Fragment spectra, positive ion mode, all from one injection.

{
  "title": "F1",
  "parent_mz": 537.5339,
  "ms2": [[117.0701, 2], [121.9574, 2], [136.0876, 2], [163.0779, 2], [209.0787, 2], [271.2775, 3], [279.2389, 2], [281.2955, 46, "C18H37N2+"], [282.2199, 2], [282.2798, 76, "C18H36NO+"], [283.2046, 2], [283.2841, 13], [284.2890, 2], [292.1550, 2], [299.1629, 2], [299.3048, 75, "C18H39N2O+"], [300.3078, 11], [309.3235, 2], [327.3396, 2], [363.1593, 2], [419.2533, 2], [467.2678, 2], [502.4213, 2], [520.5201, 2], [535.2664, 2], [537.5355, 100, "precursor"]]
}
[M+H]+ of C34H68N2O2; a weak lead is N-[2-(hexadecanoylamino)ethyl]hexadecanamide, CCCCCCCCCCCCCCCC(=O)NCCNC(=O)CCCCCCCCCCCCCCC or something close to it. Likely class: Fatty Acyls. It comes off at 450 s.
Candidates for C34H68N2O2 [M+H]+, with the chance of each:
  N-[2-(hexadecanoylamino)ethyl]hexadecanamide, CCCCCCCCCCCCCCCC(=O)NCCNC(=O)CCCCCCCCCCCCCCC 0.65
  something else 0.35

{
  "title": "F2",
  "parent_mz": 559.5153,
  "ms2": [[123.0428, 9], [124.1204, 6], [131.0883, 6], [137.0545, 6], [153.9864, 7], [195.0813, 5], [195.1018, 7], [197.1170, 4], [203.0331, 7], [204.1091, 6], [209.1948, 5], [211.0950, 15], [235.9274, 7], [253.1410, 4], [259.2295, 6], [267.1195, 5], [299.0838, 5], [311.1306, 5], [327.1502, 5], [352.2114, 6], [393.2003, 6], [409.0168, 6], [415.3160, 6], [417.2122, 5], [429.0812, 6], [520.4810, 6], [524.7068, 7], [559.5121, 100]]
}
Ion formula C34H68N2NaO2+; adduct and structure open. This ion alone may not settle the call. It comes off at 452 s.

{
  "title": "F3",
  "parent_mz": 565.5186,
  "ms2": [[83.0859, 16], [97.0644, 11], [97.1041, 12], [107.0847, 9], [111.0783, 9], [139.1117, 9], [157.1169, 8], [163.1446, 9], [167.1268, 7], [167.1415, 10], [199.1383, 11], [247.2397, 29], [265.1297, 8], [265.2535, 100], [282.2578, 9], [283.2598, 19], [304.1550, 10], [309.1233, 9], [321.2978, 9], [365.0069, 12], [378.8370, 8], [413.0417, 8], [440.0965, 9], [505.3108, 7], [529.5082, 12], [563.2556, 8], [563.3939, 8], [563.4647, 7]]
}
Ion formula C36H69O4+; adduct and structure open. This scan alone may not settle the call. It comes off at 418 s.

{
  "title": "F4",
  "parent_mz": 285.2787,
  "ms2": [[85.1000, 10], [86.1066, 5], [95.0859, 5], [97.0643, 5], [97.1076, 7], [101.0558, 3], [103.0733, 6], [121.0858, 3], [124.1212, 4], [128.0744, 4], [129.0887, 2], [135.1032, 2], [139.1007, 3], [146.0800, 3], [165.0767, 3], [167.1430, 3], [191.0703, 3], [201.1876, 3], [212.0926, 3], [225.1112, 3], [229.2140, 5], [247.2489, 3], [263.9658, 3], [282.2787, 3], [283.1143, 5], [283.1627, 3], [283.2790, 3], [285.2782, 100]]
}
Ion formula C18H37O2+; adduct and structure open. It comes off at 452 s.

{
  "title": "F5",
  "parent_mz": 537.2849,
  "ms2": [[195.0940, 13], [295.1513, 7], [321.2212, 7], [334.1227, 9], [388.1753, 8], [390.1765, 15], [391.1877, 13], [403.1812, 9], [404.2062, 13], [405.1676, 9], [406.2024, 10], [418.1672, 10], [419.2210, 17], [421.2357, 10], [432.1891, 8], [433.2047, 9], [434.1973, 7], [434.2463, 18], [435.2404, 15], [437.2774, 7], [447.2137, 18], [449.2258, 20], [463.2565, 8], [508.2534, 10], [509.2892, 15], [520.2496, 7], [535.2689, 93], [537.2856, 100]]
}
Ion formula C33H37N4O3+; adduct and structure open. This scan alone may not settle the call. It comes off at 416 s.

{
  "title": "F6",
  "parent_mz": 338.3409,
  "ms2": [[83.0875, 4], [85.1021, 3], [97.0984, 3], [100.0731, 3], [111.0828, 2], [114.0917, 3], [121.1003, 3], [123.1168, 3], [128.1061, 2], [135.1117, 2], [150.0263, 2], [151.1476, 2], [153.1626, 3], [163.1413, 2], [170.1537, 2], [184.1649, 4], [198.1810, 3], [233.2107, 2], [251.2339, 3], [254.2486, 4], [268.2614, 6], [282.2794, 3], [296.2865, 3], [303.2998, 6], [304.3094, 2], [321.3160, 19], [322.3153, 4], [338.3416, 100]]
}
Likely the lipid FA 22:1 amide (C22H43NO, [M+H]+). It comes off at 469 s.

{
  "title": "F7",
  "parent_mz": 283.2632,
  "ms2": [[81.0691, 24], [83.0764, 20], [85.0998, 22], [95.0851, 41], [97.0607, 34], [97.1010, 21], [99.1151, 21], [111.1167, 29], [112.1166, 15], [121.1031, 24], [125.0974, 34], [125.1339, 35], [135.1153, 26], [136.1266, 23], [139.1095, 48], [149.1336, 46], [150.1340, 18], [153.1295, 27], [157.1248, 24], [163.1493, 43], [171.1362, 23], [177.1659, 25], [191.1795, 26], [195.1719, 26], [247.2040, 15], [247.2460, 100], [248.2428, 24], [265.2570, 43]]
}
Ion formula C18H35O2+; adduct and structure open. Some main peaks are unassigned, so the spectrum may be mixed. It comes off at 418 s.

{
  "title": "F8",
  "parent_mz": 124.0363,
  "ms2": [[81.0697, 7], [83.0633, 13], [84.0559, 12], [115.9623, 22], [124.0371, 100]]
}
Ion formula probably C4H7NNaO2+. This scan alone may not settle the call. It comes off at 477 s.

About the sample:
Organism: Homo sapiens
Mass spectrometer: maXis
Method: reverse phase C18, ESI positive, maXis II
Material: feces
Clinical group: healthy
Extract: methanol-water (1:1)
Project: twin study
Keywords: fecal, NAFLD, twins
